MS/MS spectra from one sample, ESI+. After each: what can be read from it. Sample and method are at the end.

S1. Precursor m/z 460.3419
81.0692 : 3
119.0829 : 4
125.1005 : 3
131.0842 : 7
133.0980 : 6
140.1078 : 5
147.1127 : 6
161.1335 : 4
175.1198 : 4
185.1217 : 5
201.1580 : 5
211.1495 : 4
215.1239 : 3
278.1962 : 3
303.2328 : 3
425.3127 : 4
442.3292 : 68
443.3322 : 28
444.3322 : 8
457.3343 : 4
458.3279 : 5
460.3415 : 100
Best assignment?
Best ion formula, uncertain: C28H46NO4+. RT = 266 s.
Peaks:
  m/z 81.0692 C6H9+
  m/z 131.0842 C10H11+
  m/z 303.2328 C20H31O2+
  m/z 442.3292 C28H44NO3+
  m/z 460.3415 C28H46NO4+ (precursor)

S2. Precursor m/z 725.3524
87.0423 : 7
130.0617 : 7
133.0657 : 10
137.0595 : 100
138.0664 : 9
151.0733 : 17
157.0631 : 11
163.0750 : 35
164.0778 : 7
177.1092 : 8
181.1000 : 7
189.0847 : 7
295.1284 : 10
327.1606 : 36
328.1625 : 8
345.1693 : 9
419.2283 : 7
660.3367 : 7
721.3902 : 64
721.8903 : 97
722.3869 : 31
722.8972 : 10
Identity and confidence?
Composition C40H53O12+; not identified further. Some main peaks are unassigned, so the spectrum may be mixed. RT = 166 s

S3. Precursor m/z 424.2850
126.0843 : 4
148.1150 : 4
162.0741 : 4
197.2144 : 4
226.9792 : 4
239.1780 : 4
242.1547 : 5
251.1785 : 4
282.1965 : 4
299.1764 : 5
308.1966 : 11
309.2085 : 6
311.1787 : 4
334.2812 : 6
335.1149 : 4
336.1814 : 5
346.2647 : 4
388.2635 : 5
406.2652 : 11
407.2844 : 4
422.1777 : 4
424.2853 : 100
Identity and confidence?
Best ion formula, uncertain: C27H38NO3+. A better scan would help confirm this. RT = 182 s

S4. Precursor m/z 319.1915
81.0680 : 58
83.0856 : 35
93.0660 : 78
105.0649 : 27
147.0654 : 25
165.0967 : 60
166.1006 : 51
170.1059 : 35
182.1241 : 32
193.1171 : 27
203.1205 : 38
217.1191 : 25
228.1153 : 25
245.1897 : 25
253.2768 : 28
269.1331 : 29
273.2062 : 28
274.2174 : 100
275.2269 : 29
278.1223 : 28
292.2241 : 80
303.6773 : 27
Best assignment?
Best ion formula, uncertain: C19H27O4+. A better scan would help confirm this. Some main peaks are unassigned, so the spectrum may be mixed. RT = 212 s

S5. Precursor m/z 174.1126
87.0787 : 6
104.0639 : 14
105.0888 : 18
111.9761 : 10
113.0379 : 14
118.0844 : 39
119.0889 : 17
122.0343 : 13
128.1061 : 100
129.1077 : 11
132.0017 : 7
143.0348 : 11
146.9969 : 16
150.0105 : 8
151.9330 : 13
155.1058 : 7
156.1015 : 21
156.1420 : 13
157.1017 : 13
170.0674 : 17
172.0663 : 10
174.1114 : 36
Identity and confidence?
Likely formula C8H15NO3 ([M+H]+, ion C8H16NO3+). Some main peaks are unassigned, so the spectrum may be mixed. RT = 116 s

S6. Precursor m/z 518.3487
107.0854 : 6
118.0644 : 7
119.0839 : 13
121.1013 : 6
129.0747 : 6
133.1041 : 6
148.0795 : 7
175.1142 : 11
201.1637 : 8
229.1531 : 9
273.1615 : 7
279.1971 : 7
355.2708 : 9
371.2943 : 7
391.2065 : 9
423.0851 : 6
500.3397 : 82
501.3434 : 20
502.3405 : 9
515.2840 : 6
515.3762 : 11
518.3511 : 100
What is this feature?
Low-mass fragments fit 121.1013 C9H13+, 118.0644 C8H8N+, 107.0854 C8H11+. Candidate ion formulas, none certain: C27H52NO6S+ (score 0.30, explains 69%). RT = 237 s

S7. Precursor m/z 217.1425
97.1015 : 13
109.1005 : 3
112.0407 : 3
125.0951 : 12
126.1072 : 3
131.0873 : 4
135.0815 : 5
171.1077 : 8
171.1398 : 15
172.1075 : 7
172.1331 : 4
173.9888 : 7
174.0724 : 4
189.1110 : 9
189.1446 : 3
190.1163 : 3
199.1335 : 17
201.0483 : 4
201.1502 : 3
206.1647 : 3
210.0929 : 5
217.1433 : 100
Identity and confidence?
Likely formula C11H20O4 ([M+H]+, ion C11H21O4+). RT = 198 s

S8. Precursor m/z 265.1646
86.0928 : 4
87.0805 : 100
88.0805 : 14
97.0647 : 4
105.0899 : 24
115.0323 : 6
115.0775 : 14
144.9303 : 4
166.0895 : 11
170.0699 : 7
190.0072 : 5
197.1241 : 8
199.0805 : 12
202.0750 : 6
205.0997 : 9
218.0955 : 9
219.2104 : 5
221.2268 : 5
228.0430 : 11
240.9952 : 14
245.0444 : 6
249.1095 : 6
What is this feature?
Best ion formula, uncertain: C12H25O6+. A better scan would help confirm this. RT = 112 s.
Peaks:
  m/z 87.0805 C5H11O+
  m/z 97.0647 C6H9O+
  m/z 105.0899 C5H13O2+

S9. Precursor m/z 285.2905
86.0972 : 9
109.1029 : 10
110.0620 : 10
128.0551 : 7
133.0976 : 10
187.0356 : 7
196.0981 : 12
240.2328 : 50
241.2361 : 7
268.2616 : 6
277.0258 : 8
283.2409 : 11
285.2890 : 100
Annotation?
Likely formula C17H36N2O ([M+H]+, ion C17H37N2O+). RT = 215 s

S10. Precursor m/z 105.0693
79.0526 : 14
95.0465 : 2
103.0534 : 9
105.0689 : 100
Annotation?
Composition C8H9+; not identified further. A better scan would help confirm this. RT = 40 s

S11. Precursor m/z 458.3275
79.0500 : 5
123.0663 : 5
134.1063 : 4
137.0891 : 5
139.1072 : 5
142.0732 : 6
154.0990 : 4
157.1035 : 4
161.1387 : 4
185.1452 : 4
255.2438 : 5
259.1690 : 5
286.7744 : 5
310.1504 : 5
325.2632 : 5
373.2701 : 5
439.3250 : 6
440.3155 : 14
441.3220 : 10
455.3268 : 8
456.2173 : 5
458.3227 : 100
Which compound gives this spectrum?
Best ion formula, uncertain: C28H44NO4+. RT = 259 s

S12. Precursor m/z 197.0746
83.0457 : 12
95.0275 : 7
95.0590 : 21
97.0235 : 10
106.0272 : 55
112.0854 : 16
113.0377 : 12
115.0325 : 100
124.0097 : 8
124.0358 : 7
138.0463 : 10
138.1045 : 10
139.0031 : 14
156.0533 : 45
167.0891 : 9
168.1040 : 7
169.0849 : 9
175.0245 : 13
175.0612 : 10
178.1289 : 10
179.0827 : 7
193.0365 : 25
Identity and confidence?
No annotation. RT = 45 s

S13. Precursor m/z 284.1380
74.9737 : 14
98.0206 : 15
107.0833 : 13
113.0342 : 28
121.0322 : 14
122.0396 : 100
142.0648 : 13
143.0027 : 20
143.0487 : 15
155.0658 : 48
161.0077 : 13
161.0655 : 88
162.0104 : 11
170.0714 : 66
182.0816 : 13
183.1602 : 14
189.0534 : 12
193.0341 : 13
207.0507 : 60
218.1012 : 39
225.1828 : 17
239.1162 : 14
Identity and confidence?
Losses from the precursor: CH3NO to 239.1162. Low-mass fragments fit 142.0648 C10H8N+. RT = 111 s

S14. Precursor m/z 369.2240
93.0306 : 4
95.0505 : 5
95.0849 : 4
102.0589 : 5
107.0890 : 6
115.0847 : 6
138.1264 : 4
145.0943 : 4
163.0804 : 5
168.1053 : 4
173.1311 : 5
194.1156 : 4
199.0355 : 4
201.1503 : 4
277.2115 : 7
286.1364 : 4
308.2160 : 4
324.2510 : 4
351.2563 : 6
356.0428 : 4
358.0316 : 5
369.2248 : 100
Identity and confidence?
Composition C18H34NaO6+; not identified further. Another ion of the same compound would help confirm this. RT = 184 s

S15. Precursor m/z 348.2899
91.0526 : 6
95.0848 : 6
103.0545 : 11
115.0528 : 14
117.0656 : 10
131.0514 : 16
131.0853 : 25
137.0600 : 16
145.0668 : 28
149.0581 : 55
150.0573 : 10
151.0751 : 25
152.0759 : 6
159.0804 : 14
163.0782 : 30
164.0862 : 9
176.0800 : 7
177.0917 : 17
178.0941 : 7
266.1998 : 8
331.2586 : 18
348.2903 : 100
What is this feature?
Low-mass fragments fit 131.0853 C10H11+, 103.0545 C8H7+, 95.0848 C7H11+. RT = 252 s

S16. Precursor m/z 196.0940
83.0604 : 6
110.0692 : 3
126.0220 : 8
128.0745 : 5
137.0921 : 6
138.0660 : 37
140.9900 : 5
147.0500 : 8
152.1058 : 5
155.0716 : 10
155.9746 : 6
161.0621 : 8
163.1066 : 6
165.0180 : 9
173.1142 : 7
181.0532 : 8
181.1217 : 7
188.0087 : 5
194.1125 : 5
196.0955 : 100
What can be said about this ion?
Unknown. RT = 114 s

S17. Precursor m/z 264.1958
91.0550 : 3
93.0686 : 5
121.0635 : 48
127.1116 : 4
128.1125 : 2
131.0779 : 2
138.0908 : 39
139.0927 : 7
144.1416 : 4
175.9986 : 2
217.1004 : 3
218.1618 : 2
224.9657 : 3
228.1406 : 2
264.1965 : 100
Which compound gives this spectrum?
Candidate ion formulas, none certain: C16H26NO2+ (score 0.65, explains 45%). Top candidate: [M+H]+ of C16H25NO2. If C16H26NO2+: peaks explained: 138.0908 C8H12NO+, 127.1116 C8H15O+, 121.0635 C8H9O+, 93.0686 C7H9+, 91.0550 C7H7+. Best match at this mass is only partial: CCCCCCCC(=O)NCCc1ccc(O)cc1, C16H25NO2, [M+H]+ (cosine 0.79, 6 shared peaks). RT = 215 s

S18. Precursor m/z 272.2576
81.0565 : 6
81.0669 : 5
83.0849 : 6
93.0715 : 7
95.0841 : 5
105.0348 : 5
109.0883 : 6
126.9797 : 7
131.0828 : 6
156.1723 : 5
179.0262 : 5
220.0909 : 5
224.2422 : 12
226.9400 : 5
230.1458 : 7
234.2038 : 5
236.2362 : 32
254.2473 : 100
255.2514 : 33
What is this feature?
Composition C16H34NO2+; not identified further. A better scan would help confirm this. RT = 227 s.
Peaks:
  m/z 83.0849 C6H11+
  m/z 95.0841 C7H11+
  m/z 236.2362 C16H30N+
  m/z 254.2473 C16H32NO+

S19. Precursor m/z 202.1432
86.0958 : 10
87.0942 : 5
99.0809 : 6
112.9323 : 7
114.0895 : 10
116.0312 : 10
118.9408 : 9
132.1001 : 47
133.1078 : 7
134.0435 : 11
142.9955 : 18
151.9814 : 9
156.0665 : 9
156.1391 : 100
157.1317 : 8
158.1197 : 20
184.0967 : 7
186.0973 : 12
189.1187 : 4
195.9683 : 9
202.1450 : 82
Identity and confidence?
Low-mass fragments fit 99.0809 C6H11O+, 86.0958 C5H12N+. RT = 32 s

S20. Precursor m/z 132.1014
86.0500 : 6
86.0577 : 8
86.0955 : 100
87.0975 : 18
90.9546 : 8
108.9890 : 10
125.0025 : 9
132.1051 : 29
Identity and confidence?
Likely formula C6H13NO2 ([M+H]+, ion C6H14NO2+). A better scan would help confirm this. RT = 36 s.
Chance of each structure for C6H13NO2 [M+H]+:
  19% Leucine, CC(C)CC(N)C(=O)O
  6% Isoleucine, CCC(C)C(N)C(=O)O
  4% N-Methylvaline, CNC(C(=O)O)C(C)C
  71% not listed
Peaks:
  m/z 86.0955 C5H12N+

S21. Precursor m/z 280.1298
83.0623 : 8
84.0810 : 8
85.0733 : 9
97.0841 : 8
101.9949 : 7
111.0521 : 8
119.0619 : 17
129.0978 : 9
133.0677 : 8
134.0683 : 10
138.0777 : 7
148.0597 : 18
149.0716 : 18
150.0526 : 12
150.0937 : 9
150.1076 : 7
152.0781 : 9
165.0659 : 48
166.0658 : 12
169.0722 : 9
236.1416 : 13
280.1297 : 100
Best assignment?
Low-mass fragments fit 84.0810 C5H10N+. Candidate ion formulas, none certain: C11H23NO5P+ (score 0.10, explains 48%). RT = 133 s

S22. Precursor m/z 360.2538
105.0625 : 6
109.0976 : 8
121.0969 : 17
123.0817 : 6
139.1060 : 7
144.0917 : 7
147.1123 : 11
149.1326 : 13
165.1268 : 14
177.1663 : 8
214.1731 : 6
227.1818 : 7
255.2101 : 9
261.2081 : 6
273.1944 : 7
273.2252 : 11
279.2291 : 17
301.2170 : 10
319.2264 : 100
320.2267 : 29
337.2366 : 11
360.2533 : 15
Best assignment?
Best ion formula, uncertain: C22H34NO3+. RT = 251 s.
Peaks:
  m/z 149.1326 C11H17+
  m/z 165.1268 C11H17O+
  m/z 255.2101 C19H27+
  m/z 279.2291 C18H31O2+
  m/z 301.2170 C20H29O2+
  m/z 319.2264 C20H31O3+
  m/z 360.2533 C22H34NO3+ (precursor)

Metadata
Sample origin: Homo sapiens
Instrument: maXis
Method: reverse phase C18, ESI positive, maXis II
Clinical group: healthy
Extract: methanol-water (1:1)
Material: feces
Data set: twin study
Tags: fecal, NAFLD, twins
